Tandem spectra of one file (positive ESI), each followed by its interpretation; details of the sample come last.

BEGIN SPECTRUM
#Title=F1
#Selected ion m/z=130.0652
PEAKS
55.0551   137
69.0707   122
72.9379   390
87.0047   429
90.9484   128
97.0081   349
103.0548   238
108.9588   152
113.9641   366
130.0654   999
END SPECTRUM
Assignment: Ion formula C9H8N+; adduct and structure open. May be an in-source fragment. Some main peaks are unassigned, so the spectrum may be mixed. tR 313 s.

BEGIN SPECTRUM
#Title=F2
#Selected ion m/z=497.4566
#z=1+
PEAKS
53.0027   151 "C3HO+"
55.0547   441 "C4H7+"
57.0708   999 "C4H9+"
71.0858   380 "C5H11+"
83.0496   133 "C5H7O+"
85.1016   125 "C6H13+"
97.0625   79
101.0600   304 "C5H9O2+"
111.0450   67 "C6H7O2+"
129.0547   96 "C6H9O3+"
END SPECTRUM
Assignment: Ion formula probably C31H61O4+. (p = 0.81). tR 312 s.

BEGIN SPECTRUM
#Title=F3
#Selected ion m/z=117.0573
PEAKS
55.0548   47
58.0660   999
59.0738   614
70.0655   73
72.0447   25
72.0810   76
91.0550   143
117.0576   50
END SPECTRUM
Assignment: Formula: undetermined. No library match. tR 315 s.

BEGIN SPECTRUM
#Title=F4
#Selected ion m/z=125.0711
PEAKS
55.0548   231 "C4H7+ loss of C2H2N2O"
63.0000   180
70.0654   336 "C4H8N+ loss of C2HNO"
79.0544   233
80.0502   650 "C5H6N+ loss of CH3NO"
96.0448   126 "C5H6NO+ loss of CH3N"
98.0605   596 "C5H8NO+ loss of HCN"
108.0444   134 "C6H6NO+ loss of NH3"
111.0212   999
125.0713   220 "C6H9N2O+ (precursor)"
END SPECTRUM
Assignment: Likely formula C6H8N2O ([M+H]+, ion C6H9N2O+). (p = 0.72). tR 297 s.

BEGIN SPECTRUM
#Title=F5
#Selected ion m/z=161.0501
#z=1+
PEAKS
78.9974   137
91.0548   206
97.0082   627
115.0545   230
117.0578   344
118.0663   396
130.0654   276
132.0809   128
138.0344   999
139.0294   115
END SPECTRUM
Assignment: Formula: undetermined. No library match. tR 317 s.

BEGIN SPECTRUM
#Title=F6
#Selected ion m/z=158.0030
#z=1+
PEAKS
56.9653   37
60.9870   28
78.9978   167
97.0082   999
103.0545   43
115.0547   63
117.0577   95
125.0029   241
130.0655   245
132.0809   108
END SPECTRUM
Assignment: Formula: undetermined. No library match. tR 317 s.

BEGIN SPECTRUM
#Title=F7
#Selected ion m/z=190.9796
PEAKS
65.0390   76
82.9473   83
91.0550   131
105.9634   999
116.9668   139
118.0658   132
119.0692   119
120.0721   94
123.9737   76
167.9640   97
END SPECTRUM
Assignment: Reads as calcium adduct ion (CaC3H7N2O3S+). (p = 0.53). tR 314 s.

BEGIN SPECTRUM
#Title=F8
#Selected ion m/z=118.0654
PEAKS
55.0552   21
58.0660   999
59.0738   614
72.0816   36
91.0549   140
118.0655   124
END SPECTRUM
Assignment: Ion formula C8H8N+; adduct and structure open. tR 313 s.

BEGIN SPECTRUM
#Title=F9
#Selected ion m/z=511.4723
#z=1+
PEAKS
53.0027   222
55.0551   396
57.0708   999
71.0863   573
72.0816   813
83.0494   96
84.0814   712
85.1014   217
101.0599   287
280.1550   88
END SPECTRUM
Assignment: Fragments with one fitting formula: 101.0599 C5H9O2+, 85.1014 C6H13+, 84.0814 C5H10N+, 83.0494 C5H7O+. Possible markers: 84.0814 (lysine or pipecolate immonium). Formula: undetermined. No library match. tR 315 s.

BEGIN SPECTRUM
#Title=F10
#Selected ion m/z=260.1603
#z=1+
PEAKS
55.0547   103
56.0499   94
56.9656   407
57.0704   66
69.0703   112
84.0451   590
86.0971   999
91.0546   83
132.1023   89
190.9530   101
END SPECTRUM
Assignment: Fragments with one fitting formula: 132.1023 C6H14NO2+, 86.0971 C5H12N+, 69.0703 C5H9+, 57.0704 C4H9+, 56.0499 C3H6N+, 55.0547 C4H7+. Possible markers: 86.0971 (leucine or isoleucine immonium). Formula: undetermined. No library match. tR 316 s.

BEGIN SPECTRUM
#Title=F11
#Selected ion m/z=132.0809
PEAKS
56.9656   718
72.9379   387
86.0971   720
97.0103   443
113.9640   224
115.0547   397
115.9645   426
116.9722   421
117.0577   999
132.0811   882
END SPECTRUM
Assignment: Ion formula C9H10N+; adduct and structure open. Some main peaks are unassigned, so the spectrum may be mixed. tR 315 s.

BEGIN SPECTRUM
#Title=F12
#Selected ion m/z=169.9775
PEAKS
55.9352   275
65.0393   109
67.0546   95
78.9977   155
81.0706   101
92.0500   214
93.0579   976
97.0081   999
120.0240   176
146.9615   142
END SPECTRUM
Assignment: Formula: undetermined. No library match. tR 297 s.

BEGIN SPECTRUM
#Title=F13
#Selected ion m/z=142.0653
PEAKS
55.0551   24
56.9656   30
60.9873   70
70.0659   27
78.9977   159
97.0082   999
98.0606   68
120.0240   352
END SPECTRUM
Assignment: Ion formula C10H8N+; adduct and structure open. This ion alone may not settle the call. tR 316 s.

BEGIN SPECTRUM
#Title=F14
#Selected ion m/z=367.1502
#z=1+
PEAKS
91.0548   533 "C7H7+"
115.0544   472 "C9H7+"
117.0574   144
118.0654   999 "C8H8N+"
129.0699   147 "C10H9+"
130.0654   557 "C9H8N+"
143.0731   253 "C10H9N+•"
144.0809   291 "C10H10N+"
146.0604   602 "C9H8NO+"
188.0707   333 "C11H10NO2+ loss of C6H13NO5"
END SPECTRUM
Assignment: [M+H]+ of C17H22N2O7; a weak lead is 1-beta-D-Glucopyranosyl-L-tryptophan, NC(Cc1cn(C2OC(CO)C(O)C(O)C2O)c2ccccc12)C(=O)O or something close to it. (p = 0.67). tR 295 s.
Chance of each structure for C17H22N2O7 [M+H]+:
1-beta-D-Glucopyranosyl-L-tryptophan, NC(Cc1cn(C2OC(CO)C(O)C(O)C2O)c2ccccc12)C(=O)O: 0.09
Tryptophan 2-C-mannoside, NC(Cc1c(C2OC(CO)C(O)C(O)C2O)[nH]c2ccccc12)C(=O)O: 0.07
NC(Cc1c[nH]c2ccccc12)C(=O)OC1C(O)OC(CO)C(O)C1O: 0.03
something else: 0.81

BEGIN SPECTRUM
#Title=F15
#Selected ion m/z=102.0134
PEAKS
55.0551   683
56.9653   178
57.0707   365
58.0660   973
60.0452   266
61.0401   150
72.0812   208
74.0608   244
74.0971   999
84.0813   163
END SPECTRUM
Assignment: Formula: undetermined. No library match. tR 302 s.

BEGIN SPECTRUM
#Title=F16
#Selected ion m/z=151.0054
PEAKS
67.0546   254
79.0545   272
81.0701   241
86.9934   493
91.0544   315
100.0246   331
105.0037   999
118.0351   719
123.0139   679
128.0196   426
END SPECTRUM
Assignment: Formula: undetermined. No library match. tR 307 s.

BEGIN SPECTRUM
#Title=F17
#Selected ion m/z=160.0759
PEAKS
91.0549   259 "C7H7+ loss of C3H3NO"
97.0082   201
115.0546   555 "C9H7+ loss of CH3NO"
117.0577   999 "C8H7N+•"
118.0658   630 "C8H8N+ loss of C2H2O"
130.0654   886 "C9H8N+ loss of CH2O"
132.0810   711 "C9H10N+ loss of CO"
138.0344   423
142.0656   135 "C10H8N+ loss of H2O"
160.0759   166 "C10H10NO+ (precursor)"
END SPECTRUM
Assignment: [M+H]+ of C10H9NO; a weak lead is Indole-3-acetaldehyde, O=CCc1c[nH]c2ccccc12 or something close to it. (p = 0.69). tR 315 s.
Chance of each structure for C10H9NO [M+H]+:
Indole-3-acetaldehyde, O=CCc1c[nH]c2ccccc12: 0.36
something else: 0.64

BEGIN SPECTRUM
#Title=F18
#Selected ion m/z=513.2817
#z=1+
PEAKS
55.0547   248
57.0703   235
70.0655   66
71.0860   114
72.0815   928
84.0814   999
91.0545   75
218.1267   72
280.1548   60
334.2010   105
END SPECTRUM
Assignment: Fragments with one fitting formula: 91.0545 C7H7+, 84.0814 C5H10N+, 71.0860 C5H11+, 70.0655 C4H8N+, 57.0703 C4H9+, 55.0547 C4H7+. Possible markers: 84.0814 (lysine or pipecolate immonium). Formula: undetermined. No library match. tR 317 s.

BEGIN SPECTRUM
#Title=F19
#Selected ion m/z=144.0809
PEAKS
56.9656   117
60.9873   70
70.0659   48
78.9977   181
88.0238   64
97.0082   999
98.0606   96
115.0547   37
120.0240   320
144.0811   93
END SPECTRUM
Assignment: Ion formula C10H10N+; adduct and structure open. May be an in-source fragment. Some main peaks are unassigned, so the spectrum may be mixed. tR 313 s.

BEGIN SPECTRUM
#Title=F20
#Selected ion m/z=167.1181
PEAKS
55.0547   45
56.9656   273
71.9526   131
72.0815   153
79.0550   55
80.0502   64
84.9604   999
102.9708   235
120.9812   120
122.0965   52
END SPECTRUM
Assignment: Ion formula probably C9H15N2O+. Some main peaks are unassigned, so the spectrum may be mixed. tR 299 s.

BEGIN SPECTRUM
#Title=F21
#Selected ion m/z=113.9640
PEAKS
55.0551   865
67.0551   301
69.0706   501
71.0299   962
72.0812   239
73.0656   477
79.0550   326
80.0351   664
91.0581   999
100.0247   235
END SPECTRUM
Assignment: Formula: undetermined. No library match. tR 313 s.

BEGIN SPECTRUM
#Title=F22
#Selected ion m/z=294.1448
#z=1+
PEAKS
55.0548   150 "C4H7+"
56.0503   278 "C3H6N+"
67.0546   74 "C5H7+"
81.0702   74 "C6H9+"
83.0610   500 "C4H7N2+"
84.0450   812 "C4H6NO+"
91.0544   154 "C7H7+"
93.0702   75 "C7H9+"
103.0549   311 "C8H7+ loss of C6H13N3O4"
120.0811   999 "C8H10N+ loss of C6H10N2O4"
END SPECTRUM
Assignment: [M+H]+ of C14H19N3O4; probably Gln-Phe, NC(=O)CCC(N)C(=O)NC(Cc1ccccc1)C(=O)O or a near isomer. (p = 0.72). tR 304 s.
Chance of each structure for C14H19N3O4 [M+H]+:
Gln-Phe, NC(=O)CCC(N)C(=O)NC(Cc1ccccc1)C(=O)O: 0.72
something else: 0.28

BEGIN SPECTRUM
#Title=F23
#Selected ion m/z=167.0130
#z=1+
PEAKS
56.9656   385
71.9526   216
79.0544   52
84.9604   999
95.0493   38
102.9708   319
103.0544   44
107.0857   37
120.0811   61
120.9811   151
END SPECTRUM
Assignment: Reads as calcium adduct ion (CaC5H7N2O2+). (p = 0.75). tR 307 s.

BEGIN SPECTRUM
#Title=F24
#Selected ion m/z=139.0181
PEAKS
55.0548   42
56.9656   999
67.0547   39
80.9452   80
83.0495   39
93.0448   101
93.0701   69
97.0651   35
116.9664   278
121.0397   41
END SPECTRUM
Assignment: Fragments with one fitting formula: 93.0448 C5H5N2+. Formula: undetermined. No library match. tR 316 s.

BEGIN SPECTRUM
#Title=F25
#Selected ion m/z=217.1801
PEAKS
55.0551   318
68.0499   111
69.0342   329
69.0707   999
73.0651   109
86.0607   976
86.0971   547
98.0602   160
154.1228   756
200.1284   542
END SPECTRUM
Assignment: Fragments with one fitting formula: 73.0651 C4H9O+. Formula: undetermined. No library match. tR 316 s.

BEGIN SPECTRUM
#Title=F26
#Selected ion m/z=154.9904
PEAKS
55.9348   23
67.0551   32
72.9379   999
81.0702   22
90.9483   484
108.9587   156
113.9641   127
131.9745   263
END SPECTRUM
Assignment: Likely inorganic or metal-containing ion. (p = 0.80). tR 300 s.

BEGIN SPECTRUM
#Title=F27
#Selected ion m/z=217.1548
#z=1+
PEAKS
53.0027   187 "C3HO+ loss of C7H20N2O2"
55.0547   346 "C4H7+ loss of C6H14N2O3"
69.0344   383 "C4H5O+ loss of C6H16N2O2"
69.0707   848 "C5H9+ loss of C5H12N2O3"
73.0651   150 "C4H9O+ loss of C6H12N2O2"
86.0607   999 "C4H8NO+ loss of C6H13NO2"
86.0972   538 "C5H12N+ loss of C5H9NO3"
98.0602   140 "C5H8NO+ loss of C5H13NO2"
154.1229   749 "C9H16NO+ loss of CH5NO2"
200.1285   315 "C10H18NO3+ loss of NH3"
END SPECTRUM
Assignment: Likely formula C10H20N2O3 ([M+H]+, ion C10H21N2O3+). (p = 0.84). tR 315 s.

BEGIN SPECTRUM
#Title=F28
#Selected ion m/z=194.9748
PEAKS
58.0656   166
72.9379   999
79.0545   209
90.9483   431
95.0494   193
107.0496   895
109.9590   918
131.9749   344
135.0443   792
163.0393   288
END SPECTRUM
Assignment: Formula: undetermined. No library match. tR 316 s.

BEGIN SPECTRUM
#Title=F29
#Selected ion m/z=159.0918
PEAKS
91.0550   162 "C7H7+ loss of C3H4N2"
97.0082   999
115.0546   554 "C9H7+ loss of CH4N2"
117.0578   740 "C8H7N+•"
118.0659   317 "C8H8N+ loss of C2H3N"
125.0029   314
130.0654   867 "C9H8N+ loss of CH3N"
132.0811   857 "C9H10N+ loss of HCN"
142.0654   176 "C10H8N+ loss of NH3"
159.0921   335 "C10H11N2+ (precursor)"
END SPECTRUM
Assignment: Ion formula C10H11N2+; adduct and structure open. (p = 0.99). tR 312 s.

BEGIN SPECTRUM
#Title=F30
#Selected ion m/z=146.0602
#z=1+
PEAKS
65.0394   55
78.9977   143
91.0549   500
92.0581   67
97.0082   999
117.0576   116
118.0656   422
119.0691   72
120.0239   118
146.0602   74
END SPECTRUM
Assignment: Ion formula C9H8NO+; adduct and structure open. This scan alone may not settle the call. tR 314 s.

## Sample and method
MS platform: Thermo-Fisher Q-Orbitrap MS/MS
Preparation in this study: UHPLC-Q-Exactive Orbitrap MS/MS of Chinese medicine extracts.
Project: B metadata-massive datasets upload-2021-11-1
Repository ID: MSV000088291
